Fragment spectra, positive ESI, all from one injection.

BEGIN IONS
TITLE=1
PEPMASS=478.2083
207.0671 100 C11H11O4+
209.0823 65 C11H13O4+
177.0562 46 C10H9O3+
149.0613 38 C9H9O2+
181.0881 36 C10H13O3+
210.0891 32
192.0784 23
179.0717 22 C10H11O3+
182.0954 20
180.0785 20
167.0715 19 C9H11O3+
151.0768 16 C9H11O2+
121.0658 14 C8H9O+
208.0702 11
191.0719 11 C11H11O3+
317.0642 9
153.0913 8 C9H13O2+
119.0505 7 C8H7O+
178.0619 6
164.0477 6
91.0547 6 C7H7+
136.0556 6
END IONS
Best ion formula, uncertain: C24H32NO9+. Elutes at 3.9 min.
Ranked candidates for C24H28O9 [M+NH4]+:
- 6% COc1cc(C(=O)C(C)Oc2c(OC)cc(C=CCO)cc2OC)cc(OC)c1OC(C)=O (in silico)
- 4% COc1cc(C(OC(C)=O)C(C)Oc2c(OC)cc(C=CC=O)cc2OC)cc(OC)c1O (in silico)
- 90% not listed

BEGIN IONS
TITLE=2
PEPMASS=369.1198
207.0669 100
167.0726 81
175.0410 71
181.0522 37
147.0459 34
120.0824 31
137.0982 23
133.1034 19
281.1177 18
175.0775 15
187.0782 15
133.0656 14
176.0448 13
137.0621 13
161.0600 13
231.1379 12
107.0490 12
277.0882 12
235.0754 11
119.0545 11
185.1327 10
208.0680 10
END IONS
Mass differences fit C6H10O5 to 207.0669. Fragments with one fitting formula: 133.1034 C10H13+, 120.0824 C8H10N+. No confident formula. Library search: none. Elutes at 4.0 min.

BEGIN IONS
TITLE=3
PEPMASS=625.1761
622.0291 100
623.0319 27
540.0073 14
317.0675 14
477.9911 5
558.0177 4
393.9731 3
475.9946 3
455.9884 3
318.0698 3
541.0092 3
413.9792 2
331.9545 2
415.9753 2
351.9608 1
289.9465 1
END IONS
Ion formula C28H33O16+; adduct and structure open. Much of the strong signal is not assigned to this ion. Elutes at 4.0 min.

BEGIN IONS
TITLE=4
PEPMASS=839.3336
627.2465 100
659.2707 89
204.0682 55 C11H10NO3+
357.1448 54
474.1674 44
660.2731 42
628.2469 40
303.1375 40 C16H19N2O4+
506.1915 33
301.1211 29 C16H17N2O4+
207.0678 23
325.1191 22
166.0880 19 C9H12NO2+
475.1749 18
463.1737 17
629.2524 17
177.0571 16 C10H9O3+
145.0510 15
209.0819 15 C11H13O4+
283.1107 15 C16H15N2O3+
789.2915 15
609.2394 15
END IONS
Tentatively Ep-PxB-2, COC(=O)C1C(=O)c2c([nH]c(Cc3[nH]c(C=O)c(C)c3CCOC3OC(CO)C(O)C(O)C3O)c2C)C1c1[nH]c(C=C2NC(=O)C(C(O)CO)=C2C)c(C)c1CCC(=O)O or a related isomer (C41H50N4O15, [M+H]+). Likely class: Tetrapyrroles and derivatives. Elutes at 4.0 min.
Ranked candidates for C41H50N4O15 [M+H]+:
- 67% Ep-PxB-2, COC(=O)C1C(=O)c2c([nH]c(Cc3[nH]c(C=O)c(C)c3CCOC3OC(CO)C(O)C(O)C3O)c2C)C1c1[nH]c(C=C2NC(=O)C(C(O)CO)=C2C)c(C)c1CCC(=O)O
- 33% not listed

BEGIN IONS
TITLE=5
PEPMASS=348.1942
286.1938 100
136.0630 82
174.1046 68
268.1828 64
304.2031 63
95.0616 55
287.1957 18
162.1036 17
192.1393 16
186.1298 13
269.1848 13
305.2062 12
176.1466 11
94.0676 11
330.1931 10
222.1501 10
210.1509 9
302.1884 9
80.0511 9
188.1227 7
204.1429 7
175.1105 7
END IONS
Tentative formulas, best first: C18H26N3O4+ 0.79. If right, neutral C18H25N3O4, [M+H]+. If C18H26N3O4+: assigned ions: 304.2031 C17H26N3O2+, 302.1884 C17H24N3O2+, 286.1938 C17H24N3O+, 268.1828 C17H22N3+, 222.1501 C13H20NO2+, 210.1509 C12H20NO2+, 192.1393 C12H18NO+, 186.1298 C13H16N+, 176.1466 C12H18N+, 174.1046 C10H12N3+, 162.1036 C9H12N3+, 136.0630 C4H10NO4+, 95.0616 C5H7N2+, 80.0511 C5H6N+. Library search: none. Elutes at 4.1 min.

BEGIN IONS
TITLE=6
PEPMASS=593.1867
413.1234 100
369.0981 82 C20H17O7+
413.0891 72 C21H17O9+
395.1130 67
327.0882 65 C18H15O6+
313.0727 55 C17H13O6+
395.0789 54
351.0881 53 C20H15O6+
299.0565 37 C16H11O6+
431.0986 36 C21H19O10+
431.1330 35
357.0988 29 C19H17O7+
414.1269 29
339.0880 21 C19H15O6+
396.1167 20
370.1010 20
367.0831 18 C20H15O7+
329.0675 17 C17H13O7+
301.0720 16 C16H13O6+
414.0948 13
328.0920 12
396.0823 12
END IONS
Ion C28H33O14+, likely [M+H]+ of C28H32O14; structure open. Likely class: Flavonoids. Elutes at 4.1 min.
Ranked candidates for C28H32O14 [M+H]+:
- 18% COc1cc(-c2cc(=O)c3c(O)c(C4CC(O)C(O)C(C)O4)c(OC4OC(CO)C(O)C(O)C4O)cc3o2)ccc1O
- 5% Torosaflavone B 3'-O-glucopyranoside, COc1ccc(-c2cc(=O)c3c(O)c(C4CC(O)C(O)C(C)O4)c(O)cc3o2)cc1OC1OC(CO)C(O)C(O)C1O
- 77% not listed

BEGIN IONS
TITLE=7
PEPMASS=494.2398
331.0829 100
209.0827 91 C11H13O4+
149.0614 67 C9H9O2+
177.0563 49 C10H9O3+
181.0876 46 C10H13O3+
153.0928 21 C9H13O2+
121.0662 18 C8H9O+
332.0864 18
210.0859 13
192.0794 10
106.0428 9
178.0613 8
191.0719 7 C11H11O3+
125.0611 7 C7H9O2+
150.0648 7
315.0532 6
182.0911 6
93.0351 5 C6H5O+
224.1060 4
316.0594 4
223.0984 4
151.0759 3
END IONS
Ion C25H36NO9+, likely [M+NH4]+ of C25H32O9; structure open. Elutes at 4.2 min.
Ranked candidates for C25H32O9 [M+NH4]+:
- 12% COc1cc(C(OC(C)=O)C(C)Oc2c(OC)cc(C=CCO)cc2OC)cc(OC)c1OC
- 88% not listed

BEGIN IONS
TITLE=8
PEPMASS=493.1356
331.0839 100 C17H15O7+
267.1218 71 C21H15+
253.1420 36
177.0560 29 C10H9O3+
332.0862 28
227.1282 17 C12H19O4+
137.0605 14 C8H9O2+
120.0831 8
145.0311 7 C9H5O2+
181.1243 7 C11H17O2+
178.0589 7
228.1324 6
209.1179 6 C12H17O3+
111.0454 6 C6H7O2+
213.1514 6
251.1271 6
301.1053 6
192.1137 5
195.1363 5
191.1063 5
149.0612 4 C9H9O2+
253.1096 4 C13H17O5+
END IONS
Best ion formula, uncertain: C23H25O12+. Elutes at 4.3 min.

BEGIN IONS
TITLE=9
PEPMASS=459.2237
135.1183 100 C10H15+
193.1604 85 C13H21O+
109.1027 72 C8H13+
175.1495 58 C13H19+
211.1709 42 C13H23O2+
137.0980 28 C9H13O+
119.0873 23 C9H11+
151.1500 22 C11H19+
133.1028 22 C10H13+
151.1129 16 C10H15O+
194.1642 16
107.0867 14 C8H11+
95.0873 13 C7H11+
136.1222 13
121.1030 11 C9H13+
123.0817 11 C8H11O+
149.1346 10 C11H17+
127.0410 10 C6H7O3+
176.1544 9
153.1287 8 C10H17O+
212.1751 8
165.1656 7 C12H21+
END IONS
Tentatively CC1=CC(=O)CC(C)(C)C1CCC(C)OC1OC(COC(=O)CC(=O)O)C(O)C(O)C1O or a related isomer (C22H34O10, [M+H]+). Likely class: Fatty Acyls. Elutes at 4.3 min.
Ranked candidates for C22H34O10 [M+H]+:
- 68% CC1=CC(=O)CC(C)(C)C1CCC(C)OC1OC(COC(=O)CC(=O)O)C(O)C(O)C1O
- 32% not listed

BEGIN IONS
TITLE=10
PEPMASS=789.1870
331.0831 100 C17H15O7+
207.0666 28 C11H11O4+
332.0872 20
507.1139 12
151.0410 6 C8H7O3+
97.0291 6 C5H5O2+
333.0908 4
208.0708 3
508.1124 3
369.1220 3
177.0513 3
247.0622 2
351.1118 2
383.1500 2
167.0741 2
137.0623 2
175.0415 2
789.1874 1 C36H37O20+ (precursor)
191.0683 1
176.0443 1
147.0457 1
352.1048 1
END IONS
Ion C36H37O20+, likely [M+H]+ of C36H36O20; structure open. Elutes at 4.3 min.

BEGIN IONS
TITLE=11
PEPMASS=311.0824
156.0783 100 C6H10N3O2+ (*Nc1cc(OC)nc(OC)n1)
156.0129 40 C6H6NO2S+ (*S(=O)(=O)c1ccc(N)cc1)
108.0458 34 C6H6NO+
311.0827 17 C12H15N4O4S+ (precursor)
92.0508 15 C6H6N+ (*c1ccc(N)cc1)
245.1045 12 C12H13N4O2+ (H2O2S lost)
154.0628 10 C6H8N3O2+ (*Nc1cc(OC)nc(OC)n1)
218.0244 9 C6H8N3O4S+ (*S(=O)(=O)Nc1cc(OC)nc(OC)n1)
173.0598 8
157.0810 7
155.0702 7
230.0816 5
141.0552 4
127.0516 3
109.0489 2
157.0156 2
250.1807 2
93.0563 2
157.0505 2
246.1068 2
124.0518 2
125.0595 2
END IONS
[M+H]+ of C12H14N4O4S, probably Sulfadimethoxine, COc1cc(NS(=O)(=O)c2ccc(N)cc2)nc(OC)n1. Likely class: Benzene and substituted derivatives. Elutes at 4.3 min.
Ranked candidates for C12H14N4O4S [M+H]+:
- 79% Sulfadimethoxine, COc1cc(NS(=O)(=O)c2ccc(N)cc2)nc(OC)n1
- 9% sulphamoprine, COc1cc(OC)nc(NS(=O)(=O)c2ccc(N)cc2)n1
- 5% Sulfadoxine, COc1ncnc(NS(=O)(=O)c2ccc(N)cc2)c1OC
- 7% not listed

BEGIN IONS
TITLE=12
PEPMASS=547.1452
379.0836 100 C21H15O7+
391.0826 89
349.0729 81 C20H13O6+
409.0951 79 C22H17O8+
481.1136 71 C25H21O10+ (CH6O3 lost)
301.0736 70 C16H13O6+
361.0718 61
325.0731 61 C18H13O6+
493.1151 56 C26H21O10+ (3 H2O lost)
511.1245 56 C26H23O11+ (2 H2O lost)
295.0605 49 C17H11O5+
337.0717 47 C19H13O6+
545.3314 40
463.1031 38 C25H19O9+ (CH8O4 lost)
353.0683 36 C19H13O7+
475.1053 33 C26H19O9+ (H8O4 lost)
421.0924 28 C23H17O8+
392.0898 28
177.0548 27
378.0731 26
407.0756 26
439.1060 26 C23H19O9+
END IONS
Ion C26H27O13+, likely [M+H]+ of C26H26O13; structure open. Likely class: Flavonoids. Elutes at 4.4 min.
Ranked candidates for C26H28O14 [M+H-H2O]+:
- 10% Schaftoside, O=c1cc(-c2ccc(O)cc2)oc2c(C3OCC(O)C(O)C3O)c(O)c(C3OC(CO)C(O)C(O)C3O)c(O)c12
- 6% Isoschaftoside, O=c1cc(-c2ccc(O)cc2)oc2c(C3OC(CO)C(O)C(O)C3O)c(O)c(C3OCC(O)C(O)C3O)c(O)c12
- 84% not listed

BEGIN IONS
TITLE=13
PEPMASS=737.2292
207.0676 100 C11H11O4+
175.0406 18 C10H7O3+
208.0697 16
369.1195 12 C17H21O9+
351.1083 9
127.0402 5 C6H7O3+
225.0773 3
331.0872 3
177.0543 3
395.2417 3
352.1161 2
119.0504 2
147.0459 2
367.2062 2
370.1201 2
167.0692 1
737.2191 1
235.0588 1
291.0906 1
191.1501 1
263.0943 1
135.1174 1
END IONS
Ion C34H41O18+, likely [M+H-H2O]+ of C34H42O19; structure open. Likely class: Cinnamic acids and derivatives. Elutes at 4.5 min.
Ranked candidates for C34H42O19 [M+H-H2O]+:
- 6% 1,2-Disinapoylgentiobiose, COc1cc(C=CC(=O)OC2OC(COC3OC(CO)C(O)C(O)C3O)C(O)C(O)C2OC(=O)C=Cc2cc(OC)c(O)c(OC)c2)cc(OC)c1O
- 6% 3',6-Disinapoylsucrose, COc1cc(C=CC(=O)OCC2OC(OC3(CO)OC(CO)C(O)C3OC(=O)C=Cc3cc(OC)c(O)c(OC)c3)C(O)C(O)C2O)cc(OC)c1O
- 3% COc1cc(C=CC(=O)OCC2OC(CO)(OC3OC(CO)C(O)C(OC(=O)C=Cc4cc(OC)c(O)c(OC)c4)C3O)C(O)C2O)cc(OC)c1O
- 85% not listed

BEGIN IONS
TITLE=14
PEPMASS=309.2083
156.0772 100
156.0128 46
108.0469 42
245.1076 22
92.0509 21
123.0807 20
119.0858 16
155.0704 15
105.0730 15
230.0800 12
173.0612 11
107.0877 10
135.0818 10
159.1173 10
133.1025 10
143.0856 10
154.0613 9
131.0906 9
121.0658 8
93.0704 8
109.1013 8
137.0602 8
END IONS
Fragments with one fitting formula: 133.1025 C10H13+, 107.0877 C8H11+, 92.0509 C6H6N+. No confident formula. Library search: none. Elutes at 4.5 min.

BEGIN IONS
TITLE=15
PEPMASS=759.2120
323.0933 100
127.0406 61 C6H7O3+
207.0676 56 C11H11O4+
109.0296 38 C6H5O2+
187.0618 37 C8H11O5+
208.0717 27
177.0553 26
340.0945 23
341.1079 21
431.1120 20 C23H20NaO7+
169.0500 19
191.0729 19 C11H11O3+
324.0979 18
449.1210 17 C14H25O16+
193.0868 16
161.0628 16 C10H9O2+
97.0309 14
175.1499 14 C13H19+
147.0449 13 C9H7O2+
175.0404 13 C10H7O3+
137.0605 12 C8H9O2+
331.0843 12
END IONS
Best ion formula, uncertain: C34H40NaO18+. This ion alone may not settle the call. Elutes at 4.5 min.

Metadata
Organism: Zea mays
Acquired on: maXis
Preparation in this study: Foodomics extraction protocol for silage samples; LC-MS on a maXis QTOF instrument.
Study design: Corn silage samples were collected before and after ensiling (fermentation) for a foodomics metabolomics profile. The design supports comparing pre-fermentation and post-fermentation silage.
Material: corn silage
Treatment: before ensiling
Data set: Corn silage samples 2017-2018
